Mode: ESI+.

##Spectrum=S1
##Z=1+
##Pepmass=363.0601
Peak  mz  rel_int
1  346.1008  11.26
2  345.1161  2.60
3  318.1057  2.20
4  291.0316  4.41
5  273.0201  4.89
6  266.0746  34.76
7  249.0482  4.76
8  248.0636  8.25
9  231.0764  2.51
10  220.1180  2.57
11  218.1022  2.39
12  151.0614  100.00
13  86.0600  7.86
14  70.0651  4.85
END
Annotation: Low-mass fragments fit 151.0614 C6H7N4O+, 86.0600 C4H8NO+. Tentative formulas, best first: C11H15N4O8S+, score 0.25. Retention time: 7.2 min.

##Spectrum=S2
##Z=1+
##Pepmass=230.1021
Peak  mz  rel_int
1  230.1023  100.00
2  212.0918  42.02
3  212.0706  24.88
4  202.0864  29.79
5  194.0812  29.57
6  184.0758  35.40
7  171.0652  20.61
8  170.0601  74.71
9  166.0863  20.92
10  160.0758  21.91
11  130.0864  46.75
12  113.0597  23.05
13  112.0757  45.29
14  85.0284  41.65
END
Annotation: Neutral losses: H2O to 212.0918, 2 H2O to 194.0812, CH2O2 + H2O to 166.0863. Low-mass fragments fit 166.0863 C9H12NO2+, 130.0864 C6H12NO2+, 113.0597 C6H9O2+, 112.0757 C6H10NO+, 85.0284 C4H5O2+. Retention time: 7.2 min.

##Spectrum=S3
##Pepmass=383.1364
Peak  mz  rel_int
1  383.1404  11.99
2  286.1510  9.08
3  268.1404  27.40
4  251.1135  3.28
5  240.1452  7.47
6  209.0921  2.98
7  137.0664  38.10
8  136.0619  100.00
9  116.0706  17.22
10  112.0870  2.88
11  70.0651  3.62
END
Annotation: Low-mass fragments fit 136.0619 C5H6N5+, 116.0706 C5H10NO2+. Commonly read as 136.0619 (protonated adenine), though other structures fit. Retention time: 7.3 min.

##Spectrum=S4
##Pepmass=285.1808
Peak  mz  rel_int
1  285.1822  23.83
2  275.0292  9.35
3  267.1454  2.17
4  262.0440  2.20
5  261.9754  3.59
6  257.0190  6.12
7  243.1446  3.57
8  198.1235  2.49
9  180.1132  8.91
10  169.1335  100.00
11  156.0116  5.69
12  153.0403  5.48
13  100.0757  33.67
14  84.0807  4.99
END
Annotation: C14H25N2O4+; most likely C14H24N2O4 as [M+H]+. No structure assigned. Retention time: 7.0 min.

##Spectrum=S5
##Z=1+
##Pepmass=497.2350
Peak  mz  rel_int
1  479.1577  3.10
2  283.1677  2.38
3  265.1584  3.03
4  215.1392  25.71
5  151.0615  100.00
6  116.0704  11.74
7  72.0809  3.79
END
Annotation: Low-mass fragments fit 151.0615 C6H7N4O+, 116.0704 C5H10NO2+. Tentative formulas, best first: C21H33N6O8+, score 0.16. Retention time: 7.2 min.

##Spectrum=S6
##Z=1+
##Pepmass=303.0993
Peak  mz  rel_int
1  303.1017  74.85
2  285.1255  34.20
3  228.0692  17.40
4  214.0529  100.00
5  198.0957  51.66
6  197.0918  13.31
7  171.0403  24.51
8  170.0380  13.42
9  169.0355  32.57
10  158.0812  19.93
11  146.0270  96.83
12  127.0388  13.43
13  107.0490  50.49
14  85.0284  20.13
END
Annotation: Low-mass fragments fit 171.0403 C6H7N2O4+, 158.0812 C7H12NO3+, 127.0388 C6H7O3+, 107.0490 C7H7O+, 85.0284 C4H5O2+. Retention time: 7.1 min.

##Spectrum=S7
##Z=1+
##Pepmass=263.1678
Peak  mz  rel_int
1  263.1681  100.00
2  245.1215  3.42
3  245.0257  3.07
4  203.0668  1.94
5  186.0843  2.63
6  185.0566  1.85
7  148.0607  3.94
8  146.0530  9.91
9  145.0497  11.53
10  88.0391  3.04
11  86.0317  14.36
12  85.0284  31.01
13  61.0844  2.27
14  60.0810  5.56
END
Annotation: Low-mass fragments fit 60.0810 C3H10N+. Retention time: 7.0 min.

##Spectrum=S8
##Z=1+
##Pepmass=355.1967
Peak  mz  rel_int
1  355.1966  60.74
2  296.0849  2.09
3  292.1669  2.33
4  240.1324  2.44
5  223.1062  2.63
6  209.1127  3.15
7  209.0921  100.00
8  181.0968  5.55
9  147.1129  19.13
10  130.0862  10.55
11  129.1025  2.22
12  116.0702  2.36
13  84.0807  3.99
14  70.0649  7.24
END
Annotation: C16H27N4O5+; most likely C16H26N4O5 as [M+H]+. No structure assigned. Retention time: 7.2 min.

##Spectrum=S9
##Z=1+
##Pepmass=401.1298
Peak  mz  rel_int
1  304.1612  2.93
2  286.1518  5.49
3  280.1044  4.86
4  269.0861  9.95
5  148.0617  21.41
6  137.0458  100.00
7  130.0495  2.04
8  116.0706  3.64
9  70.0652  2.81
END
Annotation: Low-mass fragments fit 148.0617 C6H6N5+, 137.0458 C5H5N4O+. Retention time: 7.1 min.

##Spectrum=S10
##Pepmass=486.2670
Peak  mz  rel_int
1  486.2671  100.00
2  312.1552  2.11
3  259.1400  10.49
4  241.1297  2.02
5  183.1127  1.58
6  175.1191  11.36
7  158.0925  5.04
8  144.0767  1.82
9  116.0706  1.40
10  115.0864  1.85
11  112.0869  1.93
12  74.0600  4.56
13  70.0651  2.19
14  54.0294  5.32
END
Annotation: Best ion formula, uncertain: C20H36N7O7+. Retention time: 7.2 min.

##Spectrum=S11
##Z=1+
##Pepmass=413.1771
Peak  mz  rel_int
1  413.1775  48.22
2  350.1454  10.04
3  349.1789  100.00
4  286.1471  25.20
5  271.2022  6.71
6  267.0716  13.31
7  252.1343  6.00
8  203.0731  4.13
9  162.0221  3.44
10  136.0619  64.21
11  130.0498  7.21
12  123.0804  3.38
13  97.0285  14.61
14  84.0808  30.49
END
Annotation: Low-mass fragments fit 136.0619 C5H6N5+, 130.0498 C5H8NO3+, 97.0285 C5H5O2+, 84.0808 C5H10N+. Commonly read as 136.0619 (protonated adenine), 84.0808 (lysine or pipecolate immonium), though other structures fit. Retention time: 7.2 min.

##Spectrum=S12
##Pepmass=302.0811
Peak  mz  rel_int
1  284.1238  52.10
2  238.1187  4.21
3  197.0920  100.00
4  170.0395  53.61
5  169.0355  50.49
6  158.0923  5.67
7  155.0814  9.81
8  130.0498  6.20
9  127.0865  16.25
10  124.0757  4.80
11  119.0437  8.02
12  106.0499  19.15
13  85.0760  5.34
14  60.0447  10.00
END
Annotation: Neutral losses: C5H8O4 to 170.0395. Low-mass fragments fit 155.0814 C7H11N2O2+, 130.0498 C5H8NO3+, 127.0865 C6H11N2O+, 106.0499 C3H8NO3+, 60.0447 C2H6NO+. Retention time: 7.1 min.

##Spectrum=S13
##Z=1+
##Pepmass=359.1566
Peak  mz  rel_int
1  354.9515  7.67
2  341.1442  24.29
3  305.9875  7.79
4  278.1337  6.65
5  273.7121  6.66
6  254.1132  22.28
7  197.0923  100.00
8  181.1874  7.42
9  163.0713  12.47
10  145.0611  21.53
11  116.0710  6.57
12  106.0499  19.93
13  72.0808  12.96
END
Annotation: Low-mass fragments fit 145.0611 C5H9N2O3+, 116.0710 C5H10NO2+, 106.0499 C3H8NO3+, 72.0808 C4H10N+. Tentative formulas, best first: C14H23N4O7+, score 0.15; C12H28N2O8P+, score 0.14. Retention time: 7.2 min.

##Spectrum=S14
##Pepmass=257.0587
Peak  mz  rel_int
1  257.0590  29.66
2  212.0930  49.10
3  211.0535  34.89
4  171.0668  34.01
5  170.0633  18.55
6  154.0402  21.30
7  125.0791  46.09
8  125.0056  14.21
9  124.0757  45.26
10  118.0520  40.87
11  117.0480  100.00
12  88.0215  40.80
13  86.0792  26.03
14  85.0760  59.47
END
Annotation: Neutral losses: CH2O2 to 211.0535. Low-mass fragments fit 171.0668 C9H7N4+, 124.0757 C7H10NO+, 85.0760 C4H9N2+. Retention time: 7.1 min.

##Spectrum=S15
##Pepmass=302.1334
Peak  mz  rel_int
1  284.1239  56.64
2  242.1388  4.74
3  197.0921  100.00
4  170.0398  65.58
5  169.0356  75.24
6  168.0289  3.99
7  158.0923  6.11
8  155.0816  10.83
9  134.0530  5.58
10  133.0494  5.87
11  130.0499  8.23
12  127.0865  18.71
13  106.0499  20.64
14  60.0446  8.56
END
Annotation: Neutral losses: H2O to 284.1239. Best ion formula, uncertain: C12H20N3O6+. Retention time: 7.2 min.

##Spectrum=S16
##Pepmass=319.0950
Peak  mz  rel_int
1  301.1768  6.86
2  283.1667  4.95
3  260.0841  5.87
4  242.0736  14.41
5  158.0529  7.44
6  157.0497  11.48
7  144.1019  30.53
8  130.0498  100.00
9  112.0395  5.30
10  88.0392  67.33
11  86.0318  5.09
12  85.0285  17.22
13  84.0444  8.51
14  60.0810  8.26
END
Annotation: Low-mass fragments fit 157.0497 C7H9O4+, 144.1019 C7H14NO2+, 130.0498 C5H8NO3+, 88.0392 C3H6NO2+, 85.0285 C4H5O2+. Commonly read as 85.0285 (the acylcarnitine marker), though other structures fit. Tentative formulas, best first: C12H19N2O6S+, score 0.11. Retention time: 7.1 min.

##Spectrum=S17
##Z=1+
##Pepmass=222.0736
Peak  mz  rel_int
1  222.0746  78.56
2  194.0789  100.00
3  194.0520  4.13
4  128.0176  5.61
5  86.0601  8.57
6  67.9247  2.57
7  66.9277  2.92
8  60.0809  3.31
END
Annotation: Neutral losses: CO to 194.0789. Best ion formula, uncertain: C9H13NNaO4+. Retention time: 7.1 min.

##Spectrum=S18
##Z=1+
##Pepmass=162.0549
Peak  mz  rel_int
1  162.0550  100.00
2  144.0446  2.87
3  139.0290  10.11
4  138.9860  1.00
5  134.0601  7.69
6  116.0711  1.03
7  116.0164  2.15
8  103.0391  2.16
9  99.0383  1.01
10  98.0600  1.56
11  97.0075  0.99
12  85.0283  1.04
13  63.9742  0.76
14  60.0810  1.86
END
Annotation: Neutral losses: H2O to 144.0446, CO to 134.0601. C9H8NO2+; most likely C9H7NO2 as [M+H]+. No structure assigned. Retention time: 7.2 min.

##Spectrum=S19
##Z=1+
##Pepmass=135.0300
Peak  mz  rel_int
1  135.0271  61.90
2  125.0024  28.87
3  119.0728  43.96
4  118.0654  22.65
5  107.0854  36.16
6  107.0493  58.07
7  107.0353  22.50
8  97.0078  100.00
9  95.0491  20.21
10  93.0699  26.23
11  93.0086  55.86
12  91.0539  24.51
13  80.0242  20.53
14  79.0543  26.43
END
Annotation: Neutral losses: CO to 107.0353. Composition C5H3N4O+; not identified further. This ion alone may not settle the call. Retention time: 7.1 min.

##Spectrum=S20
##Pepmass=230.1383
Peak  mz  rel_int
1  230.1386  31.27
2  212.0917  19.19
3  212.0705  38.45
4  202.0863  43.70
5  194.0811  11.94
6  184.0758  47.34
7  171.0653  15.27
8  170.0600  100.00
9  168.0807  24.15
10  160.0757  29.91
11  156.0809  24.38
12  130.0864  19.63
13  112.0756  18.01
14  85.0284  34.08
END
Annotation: Low-mass fragments fit 130.0864 C6H12NO2+, 112.0756 C6H10NO+, 85.0284 C4H5O2+. Retention time: 7.2 min.

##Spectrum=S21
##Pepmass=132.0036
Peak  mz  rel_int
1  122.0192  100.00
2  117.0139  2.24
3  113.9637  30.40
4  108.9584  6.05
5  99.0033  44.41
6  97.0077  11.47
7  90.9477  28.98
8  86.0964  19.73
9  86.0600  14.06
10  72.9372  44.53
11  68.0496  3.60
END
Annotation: Unassigned. Retention time: 7.1 min.

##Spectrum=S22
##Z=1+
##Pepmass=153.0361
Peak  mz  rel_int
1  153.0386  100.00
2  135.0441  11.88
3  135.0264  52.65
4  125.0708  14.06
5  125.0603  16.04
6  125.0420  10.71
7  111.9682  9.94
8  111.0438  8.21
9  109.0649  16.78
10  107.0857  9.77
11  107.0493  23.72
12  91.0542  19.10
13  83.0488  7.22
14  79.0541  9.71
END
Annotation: Neutral losses: H2O to 135.0264, CO to 125.0420. Low-mass fragments fit 107.0493 C7H7O+, 91.0542 C7H7+, 79.0541 C6H7+. Commonly read as 91.0542 (benzyl or tropylium), though other structures fit. Retention time: 7.1 min.

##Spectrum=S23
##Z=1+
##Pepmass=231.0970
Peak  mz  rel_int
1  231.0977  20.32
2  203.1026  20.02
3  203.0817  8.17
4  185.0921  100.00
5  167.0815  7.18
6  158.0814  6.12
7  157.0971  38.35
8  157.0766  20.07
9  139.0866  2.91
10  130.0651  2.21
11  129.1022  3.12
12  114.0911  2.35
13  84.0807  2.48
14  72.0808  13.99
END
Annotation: Neutral losses: CO to 203.1026, CH2O2 to 185.0921, C2H2O3 to 157.0971. C9H15N2O5+; most likely C9H14N2O5 as [M+H]+. No structure assigned. Retention time: 7.1 min.

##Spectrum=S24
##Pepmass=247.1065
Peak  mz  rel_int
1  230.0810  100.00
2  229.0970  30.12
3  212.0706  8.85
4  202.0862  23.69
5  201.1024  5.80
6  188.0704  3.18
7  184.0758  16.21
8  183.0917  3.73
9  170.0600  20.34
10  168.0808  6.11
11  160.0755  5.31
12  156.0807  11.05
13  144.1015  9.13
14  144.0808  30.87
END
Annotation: Neutral losses: NH3 to 230.0810, H2O to 229.0970, CH3NO to 202.0862. Low-mass fragments fit 156.0807 C11H10N+, 144.1015 C7H14NO2+, 144.0808 C10H10N+. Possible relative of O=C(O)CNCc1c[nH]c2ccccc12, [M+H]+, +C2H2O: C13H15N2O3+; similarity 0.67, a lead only. Retention time: 7.3 min.

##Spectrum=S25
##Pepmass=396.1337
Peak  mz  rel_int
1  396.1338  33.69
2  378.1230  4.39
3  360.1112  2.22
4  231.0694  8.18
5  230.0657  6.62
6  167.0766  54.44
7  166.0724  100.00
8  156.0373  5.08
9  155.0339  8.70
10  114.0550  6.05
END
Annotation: Low-mass fragments fit 166.0724 C6H8N5O+, 155.0339 C7H7O4+, 114.0550 C5H8NO2+. Tentative formulas, best first: C16H22N5O5S+, score 0.44. Retention time: 7.0 min.

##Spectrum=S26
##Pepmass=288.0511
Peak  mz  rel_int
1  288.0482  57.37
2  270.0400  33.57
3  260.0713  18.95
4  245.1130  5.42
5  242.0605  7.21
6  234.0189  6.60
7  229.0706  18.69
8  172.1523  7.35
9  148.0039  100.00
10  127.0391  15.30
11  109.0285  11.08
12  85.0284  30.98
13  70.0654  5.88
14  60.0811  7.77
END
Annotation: Neutral losses: H2O to 270.0400. Low-mass fragments fit 109.0285 C6H5O2+, 85.0284 C4H5O2+, 70.0654 C4H8N+, 60.0811 C3H10N+. Commonly read as 85.0284 (the acylcarnitine marker), though other structures fit. Retention time: 7.0 min.

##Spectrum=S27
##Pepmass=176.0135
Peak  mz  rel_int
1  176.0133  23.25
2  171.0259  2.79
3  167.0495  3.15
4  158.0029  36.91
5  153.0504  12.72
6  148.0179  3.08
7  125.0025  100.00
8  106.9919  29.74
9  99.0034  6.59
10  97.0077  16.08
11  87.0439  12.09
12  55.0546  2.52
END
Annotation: Neutral losses: H2O to 158.0029. Retention time: 7.1 min.

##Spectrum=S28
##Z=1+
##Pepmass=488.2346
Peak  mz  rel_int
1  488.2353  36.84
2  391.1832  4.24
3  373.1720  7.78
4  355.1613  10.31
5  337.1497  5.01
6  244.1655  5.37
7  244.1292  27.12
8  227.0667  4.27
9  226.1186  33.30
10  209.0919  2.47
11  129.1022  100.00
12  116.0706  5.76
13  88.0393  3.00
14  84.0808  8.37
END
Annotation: [M+H]+ of C20H33N5O9; probably Ac-SDKP, CC(=O)NC(CO)C(=O)NC(CC(=O)O)C(=O)NC(CCCCN)C(=O)N1CCCC1C(=O)O or a near isomer. Likely class: Polypeptides. Retention time: 7.0 min.
Chance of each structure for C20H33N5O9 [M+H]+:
Ac-SDKP, CC(=O)NC(CO)C(=O)NC(CC(=O)O)C(=O)NC(CCCCN)C(=O)N1CCCC1C(=O)O, p=71%
none of these, p=29%

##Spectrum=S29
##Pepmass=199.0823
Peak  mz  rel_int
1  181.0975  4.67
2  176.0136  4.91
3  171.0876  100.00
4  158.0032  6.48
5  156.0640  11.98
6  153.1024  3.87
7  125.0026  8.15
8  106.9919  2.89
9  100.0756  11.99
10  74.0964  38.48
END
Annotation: Neutral losses: CO to 171.0876. C7H11N4O3+; most likely C7H10N4O3 as [M+H]+. No structure assigned. The call may need more than this one scan. Retention time: 7.1 min.
Chance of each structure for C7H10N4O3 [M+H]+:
6-Amino-5-(N-methylformylamino)-1-methyluracil, CN(C=O)c1c(N)n(C)c(=O)[nH]c1=O, p=16%
none of these, p=84%

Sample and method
Sample origin: Homo sapiens
Sample metadata: material: meconium; method: LC-MS/MS positive, data-dependent MS2 setting IE1
Title: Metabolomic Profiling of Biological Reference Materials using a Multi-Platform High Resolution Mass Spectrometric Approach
